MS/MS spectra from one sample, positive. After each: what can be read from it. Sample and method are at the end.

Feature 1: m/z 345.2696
105.0322, 8% (C7H5O+)
163.0733, 10% (C10H11O2+)
226.2155, 100% (C14H28NO+)
227.2184, 18%
345.2740, 35% (C18H37N2O4+ precursor)
Assignment: [M+H]+ of C18H36N2O4; a weak lead is CCCCCCCCCCCC(=O)NCCN(CCO)CC(=O)O or something close to it. Class: Carboxylic acids and derivatives. (p = 0.66). Eluted at 4.5 min.
Possible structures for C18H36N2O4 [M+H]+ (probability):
CCCCCCCCCCCC(=O)NCCN(CCO)CC(=O)O: 66%
other: 34%

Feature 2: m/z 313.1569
103.0540, 14% (C8H7+)
105.0352, 10%
120.0795, 100% (C8H10N+)
121.0855, 9%
127.0406, 10%
149.0592, 37% (C9H9O2+)
151.0391, 13% (C8H7O3+)
166.0840, 12% (C9H12NO2+)
211.0789, 10%
225.0888, 12% (C15H13O2+ loss of C3H8N2O)
250.1819, 12%
271.2638, 11%
279.1356, 15%
295.1329, 12%
Assignment: C18H21N2O3+; most likely C18H20N2O3 as [M+H]+. No structure assigned. (p = 0.86). Eluted at 2.7 min.
Possible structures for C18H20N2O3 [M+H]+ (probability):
Phe-Phe, NC(Cc1ccccc1)C(=O)NC(Cc1ccccc1)C(=O)O: 35%
Cc1ccc(NC(=O)NC(Cc2ccccc2)C(=O)O)cc1C: 4%
other: 61%

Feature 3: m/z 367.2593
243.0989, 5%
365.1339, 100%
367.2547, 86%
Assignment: Best ion formula, uncertain: C18H36N2NaO4+. This ion alone may not settle the call. Eluted at 4.5 min.

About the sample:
Organism: Homo sapiens
MS platform: maXis
Material: skin swab
Title: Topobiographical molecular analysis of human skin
